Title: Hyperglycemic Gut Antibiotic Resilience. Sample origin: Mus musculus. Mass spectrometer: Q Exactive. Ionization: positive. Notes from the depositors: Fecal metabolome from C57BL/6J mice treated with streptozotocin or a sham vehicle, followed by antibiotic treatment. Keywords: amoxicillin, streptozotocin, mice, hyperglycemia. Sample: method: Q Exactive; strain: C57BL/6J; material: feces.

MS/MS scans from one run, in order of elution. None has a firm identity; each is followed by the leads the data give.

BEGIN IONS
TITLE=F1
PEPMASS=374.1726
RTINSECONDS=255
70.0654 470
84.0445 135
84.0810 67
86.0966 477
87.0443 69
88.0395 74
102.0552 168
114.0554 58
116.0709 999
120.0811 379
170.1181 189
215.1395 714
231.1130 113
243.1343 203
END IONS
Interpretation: Tentatively O=C1CCC(C(=O)NC(Cc2ccccc2)C(=O)N2CCCC2C(=O)O)N1 or a related isomer (C19H23N3O5, [M+H]+). This scan alone may not settle the call.
Peak assignments: m/z 70.0654 C4H8N+ | m/z 84.0445 C4H6NO+ | m/z 84.0810 C5H10N+ | m/z 86.0966 C5H12N+ | m/z 87.0443 C4H7O2+ | m/z 88.0395 C3H6NO2+ | m/z 102.0552 C4H8NO2+ | m/z 114.0554 C5H8NO2+ | m/z 116.0709 C5H10NO2+ | m/z 120.0811 C8H10N+ | m/z 170.1181 C9H16NO2+ | m/z 215.1395 C10H19N2O3+ | m/z 231.1130 C13H15N2O2+ | m/z 243.1343 C11H19N2O4+
Chance of each structure: O=C1CCC(C(=O)NC(Cc2ccccc2)C(=O)N2CCCC2C(=O)O)N1 as [M+H]+, p=56% | Glu-Phe-Pro, NC(CCC(=O)O)C(=O)NC(Cc1ccccc1)C(=O)N1CCCC1C(=O)O as [M+H-H2O]+, p=7% | other, p=37%

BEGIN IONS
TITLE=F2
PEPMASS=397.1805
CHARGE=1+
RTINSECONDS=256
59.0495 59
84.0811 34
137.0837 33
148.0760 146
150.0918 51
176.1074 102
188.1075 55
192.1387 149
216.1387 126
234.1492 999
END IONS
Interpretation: Ion formula probably C19H29N2O5S+.
Peak assignments: m/z 59.0495 C3H7O+ | m/z 148.0760 C9H10NO+ | m/z 150.0918 C9H12NO+ | m/z 176.1074 C11H14NO+ | m/z 188.1075 C12H14NO+ | m/z 192.1387 C12H18NO+ | m/z 216.1387 C14H18NO+ | m/z 234.1492 C14H20NO2+

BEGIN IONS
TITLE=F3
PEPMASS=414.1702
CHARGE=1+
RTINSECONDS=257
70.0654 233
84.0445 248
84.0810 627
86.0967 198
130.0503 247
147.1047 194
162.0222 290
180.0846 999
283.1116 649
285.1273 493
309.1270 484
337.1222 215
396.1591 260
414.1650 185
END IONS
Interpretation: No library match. Candidate ion formulas, none certain: C18H28N3O6S+ (100% of fragment height). Top candidate: [M+H]+ of C18H27N3O6S. Under C18H28N3O6S+: assigned ions: 396.1591 C18H26N3O5S+, 337.1222 C16H21N2O4S+, 309.1270 C15H21N2O3S+, 285.1273 C13H21N2O3S+, 283.1116 C13H19N2O3S+, 180.0846 C10H14NS+, 162.0222 C5H8NO3S+, 130.0503 C5H8NO3+, 86.0967 C5H12N+, 84.0810 C5H10N+, 84.0445 C4H6NO+, 70.0654 C4H8N+. Neutral losses: H2O to 396.1591, C5H7NO3 to 285.1273.

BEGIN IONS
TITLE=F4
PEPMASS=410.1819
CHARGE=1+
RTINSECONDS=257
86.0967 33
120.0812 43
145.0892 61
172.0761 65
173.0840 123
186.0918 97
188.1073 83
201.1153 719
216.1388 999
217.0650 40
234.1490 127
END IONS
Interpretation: Ion formula probably C20H28NO8+. This scan alone may not settle the call.
Peak assignments: m/z 172.0761 C11H10NO+ | m/z 173.0840 C11H11NO+• | m/z 186.0918 C12H12NO+ | m/z 188.1073 C12H14NO+ | m/z 201.1153 C13H15NO+• | m/z 216.1388 C14H18NO+ | m/z 217.0650 C16H9O+ | m/z 234.1490 C14H20NO2+

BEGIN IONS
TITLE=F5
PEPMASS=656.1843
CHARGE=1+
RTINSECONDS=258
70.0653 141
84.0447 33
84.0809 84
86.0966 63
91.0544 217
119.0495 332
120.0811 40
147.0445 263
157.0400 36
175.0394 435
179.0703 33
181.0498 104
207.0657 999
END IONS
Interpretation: Ion C28H34NO17+, likely [M+NH4]+ of C28H30O17; structure open. Class: Organooxygen compounds.
Peak assignments: m/z 91.0544 C7H7+ | m/z 119.0495 C8H7O+ | m/z 147.0445 C9H7O2+ | m/z 175.0394 C10H7O3+ | m/z 181.0498 C9H9O4+ | m/z 207.0657 C11H11O4+

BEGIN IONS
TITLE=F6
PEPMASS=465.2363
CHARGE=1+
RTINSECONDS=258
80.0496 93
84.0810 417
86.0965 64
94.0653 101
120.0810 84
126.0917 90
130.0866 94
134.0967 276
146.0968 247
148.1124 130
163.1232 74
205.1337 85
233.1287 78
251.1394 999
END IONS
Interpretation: Ion formula probably C22H33N4O7+. This ion alone may not settle the call.
Peak assignments: m/z 80.0496 C5H6N+ | m/z 84.0810 C5H10N+ | m/z 86.0965 C5H12N+ | m/z 94.0653 C6H8N+ | m/z 120.0810 C8H10N+ | m/z 126.0917 C7H12NO+ | m/z 130.0866 C6H12NO2+ | m/z 134.0967 C9H12N+ | m/z 146.0968 C10H12N+ | m/z 148.1124 C10H14N+ | m/z 163.1232 C10H15N2+ | m/z 205.1337 C12H17N2O+ | m/z 233.1287 C13H17N2O2+ | m/z 251.1394 C13H19N2O3+

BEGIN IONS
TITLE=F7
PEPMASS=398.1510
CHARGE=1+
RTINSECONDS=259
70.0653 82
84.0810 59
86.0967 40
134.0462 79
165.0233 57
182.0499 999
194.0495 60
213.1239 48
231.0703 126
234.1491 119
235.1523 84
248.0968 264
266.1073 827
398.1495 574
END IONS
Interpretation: [M+H]+ of C16H23N5O5S; best candidate, uncertain: 2-Methylthioribosyl-trans-zeatin, CSc1nc(NCC=C(C)CO)c2ncn(C3OC(CO)C(O)C3O)c2n1.
Peak assignments: m/z 70.0653 C4H8N+ | m/z 84.0810 C5H10N+ | m/z 86.0967 C5H12N+ | m/z 134.0462 C5H4N5+ | m/z 165.0233 C6H5N4S+ | m/z 182.0499 C6H8N5S+ | m/z 213.1239 C10H17N2O3+ | m/z 231.0703 C11H11N4S+ | m/z 234.1491 C14H20NO2+ | m/z 266.1073 C11H16N5OS+ | m/z 398.1495 C16H24N5O5S+ (precursor)
Chance of each structure for C16H23N5O5S [M+H]+: 2-Methylthioribosyl-trans-zeatin, CSc1nc(NCC=C(C)CO)c2ncn(C3OC(CO)C(O)C3O)c2n1, p=66% | other, p=34%

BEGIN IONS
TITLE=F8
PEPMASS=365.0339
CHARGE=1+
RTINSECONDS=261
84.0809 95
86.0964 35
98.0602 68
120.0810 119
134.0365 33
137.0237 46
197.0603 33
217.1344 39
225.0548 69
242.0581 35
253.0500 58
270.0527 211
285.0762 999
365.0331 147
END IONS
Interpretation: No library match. Formula: undetermined. Neutral losses: SO3 to 285.0762. Small ions: 120.0810 C8H10N+, 98.0602 C5H8NO+, 84.0809 C5H10N+.

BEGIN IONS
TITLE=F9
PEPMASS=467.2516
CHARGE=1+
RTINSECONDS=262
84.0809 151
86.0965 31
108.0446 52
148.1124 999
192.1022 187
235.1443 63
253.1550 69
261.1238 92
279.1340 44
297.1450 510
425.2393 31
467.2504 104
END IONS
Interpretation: Ion formula probably C22H35N4O7+. Class: Carboxylic acids and derivatives.
Peak assignments: m/z 84.0809 C5H10N+ | m/z 108.0446 C6H6NO+ | m/z 148.1124 C10H14N+ | m/z 192.1022 C11H14NO2+ | m/z 235.1443 C13H19N2O2+ | m/z 253.1550 C13H21N2O3+ | m/z 261.1238 C14H17N2O3+ | m/z 279.1340 C14H19N2O4+ | m/z 297.1450 C14H21N2O5+ | m/z 467.2504 C22H35N4O7+ (precursor)

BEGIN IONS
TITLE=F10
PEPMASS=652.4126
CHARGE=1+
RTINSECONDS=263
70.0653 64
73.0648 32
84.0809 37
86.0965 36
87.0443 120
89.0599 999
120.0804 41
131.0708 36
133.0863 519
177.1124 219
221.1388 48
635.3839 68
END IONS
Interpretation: Ion formula probably C28H62NO15+.
Peak assignments: m/z 87.0443 C4H7O2+ | m/z 89.0599 C4H9O2+ | m/z 133.0863 C6H13O3+ | m/z 177.1124 C8H17O4+ | m/z 221.1388 C10H21O5+ | m/z 635.3839 C28H59O15+

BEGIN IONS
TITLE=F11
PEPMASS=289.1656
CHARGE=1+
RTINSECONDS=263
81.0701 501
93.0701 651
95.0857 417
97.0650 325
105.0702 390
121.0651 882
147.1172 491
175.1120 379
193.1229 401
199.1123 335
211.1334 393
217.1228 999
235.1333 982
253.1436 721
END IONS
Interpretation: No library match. Formula: undetermined. Neutral losses: 2 H2O to 253.1436, 3 H2O to 235.1333. Small ions: 97.0650 C6H9O+, 95.0857 C7H11+, 93.0701 C7H9+, 81.0701 C6H9+.

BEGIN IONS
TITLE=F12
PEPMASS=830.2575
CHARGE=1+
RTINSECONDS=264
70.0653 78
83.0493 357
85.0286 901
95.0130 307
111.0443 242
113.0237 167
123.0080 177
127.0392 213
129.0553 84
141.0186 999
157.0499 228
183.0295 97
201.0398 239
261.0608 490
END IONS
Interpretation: Ion C32H48NO24+, likely [M+NH4]+ of C32H44O24; structure open.
Peak assignments: m/z 83.0493 C5H7O+ | m/z 85.0286 C4H5O2+ | m/z 95.0130 C5H3O2+ | m/z 111.0443 C6H7O2+ | m/z 113.0237 C5H5O3+ | m/z 127.0392 C6H7O3+ | m/z 129.0553 C6H9O3+ | m/z 141.0186 C6H5O4+ | m/z 157.0499 C7H9O4+ | m/z 183.0295 C8H7O5+ | m/z 201.0398 C8H9O6+ | m/z 261.0608 C10H13O8+

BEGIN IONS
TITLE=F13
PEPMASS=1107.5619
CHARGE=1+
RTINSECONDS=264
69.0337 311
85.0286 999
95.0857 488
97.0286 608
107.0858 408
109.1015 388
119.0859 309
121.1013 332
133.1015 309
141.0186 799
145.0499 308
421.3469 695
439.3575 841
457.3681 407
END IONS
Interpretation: Tentatively CC1(C)CC2C3=CCC4C5(C)CCC(OC6OC(C(=O)O)C(O)C(O)C6OC6OC(CO)C(O)C(O)C6OC6OC(CO)C(O)C(O)C6O)C(C)(CO)C5CCC4(C)C3(C)CCC2(C)C(OC2OCC(O)C(O)C2O)C1O or a related isomer (C53H86O24, [M+H]+). Class: Prenol lipids.
Peak assignments: m/z 69.0337 C4H5O+ | m/z 85.0286 C4H5O2+ | m/z 95.0857 C7H11+ | m/z 97.0286 C5H5O2+ | m/z 107.0858 C8H11+ | m/z 109.1015 C8H13+ | m/z 119.0859 C9H11+ | m/z 121.1013 C9H13+ | m/z 133.1015 C10H13+ | m/z 141.0186 C6H5O4+ | m/z 145.0499 C6H9O4+ | m/z 421.3469 C30H45O+ | m/z 439.3575 C30H47O2+ | m/z 457.3681 C30H49O3+
Chance of each structure for C53H86O24 [M+H]+: Soyasaponin A2, CC1(C)CC2C3=CCC4C5(C)CCC(OC6OC(C(=O)O)C(O)C(O)C6OC6OC(CO)C(O)C(O)C6O)C(C)(CO)C5CCC4(C)C3(C)CCC2(C)C(OC2OCC(O)C(OC3OC(CO)C(O)C(O)C3O)C2O)C1O, p=30% | CC1(C)CC2C3=CCC4C5(C)CCC(OC6OC(C(=O)O)C(O)C(O)C6OC6OC(CO)C(O)C(O)C6O)C(C)(CO)C5CCC4(C)C3(C)CCC2(C)C(OC2OCC(O)C(O)C2OC2OC(CO)C(O)C(O)C2O)C1O, p=12% | CC1(C)CC2C3=CCC4C5(C)CCC(OC6OC(C(=O)O)C(O)C(O)C6OC6OC(CO)C(O)C(O)C6OC6OC(CO)C(O)C(O)C6O)C(C)(CO)C5CCC4(C)C3(C)CCC2(C)C(OC2OCC(O)C(O)C2O)C1O, p=6% | CC1(C)CC(O)C2(CO)C(O)CC3(C)C(=CCC4C5(C)CCC(OC6OC(C(=O)O)C(O)C(OC7OCC(O)C(O)C7OC7OC(CO)C(O)C(O)C7O)C6OC6OC(CO)C(O)C(O)C6O)C(C)(C)C5CCC43C)C2C1, p=6% | other, p=46%

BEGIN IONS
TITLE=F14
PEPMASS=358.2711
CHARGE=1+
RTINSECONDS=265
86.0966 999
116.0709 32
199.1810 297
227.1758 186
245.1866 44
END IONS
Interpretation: Ion C18H36N3O4+, likely [M+H]+ of C18H35N3O4; structure open.
Peak assignments: m/z 86.0966 C5H12N+ | m/z 199.1810 C11H23N2O+ | m/z 227.1758 C12H23N2O2+ | m/z 245.1866 C12H25N2O3+
Chance of each structure for C18H35N3O4 [M+H]+: Leu-leu-leu, CC(C)CC(N)C(=O)NC(CC(C)C)C(=O)NC(CC(C)C)C(=O)O, p=15% | Ile-Ile-Ile, CCC(C)C(N)C(=O)NC(C(=O)NC(C(=O)O)C(C)CC)C(C)CC, p=4% | other, p=81%

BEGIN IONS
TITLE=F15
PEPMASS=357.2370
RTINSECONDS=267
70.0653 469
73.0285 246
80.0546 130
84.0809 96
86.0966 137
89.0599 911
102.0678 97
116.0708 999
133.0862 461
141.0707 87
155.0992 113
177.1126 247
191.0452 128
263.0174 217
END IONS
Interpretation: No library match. Formula: undetermined. Small ions: 141.0707 C11H9+, 133.0862 C6H13O3+, 116.0708 C5H10NO2+, 89.0599 C4H9O2+, 86.0966 C5H12N+, 84.0809 C5H10N+, 73.0285 C3H5O2+, 70.0653 C4H8N+. Possible markers: 133.0862 (polyethylene glycol unit), 89.0599 (polyethylene glycol unit), 70.0653 (proline immonium).
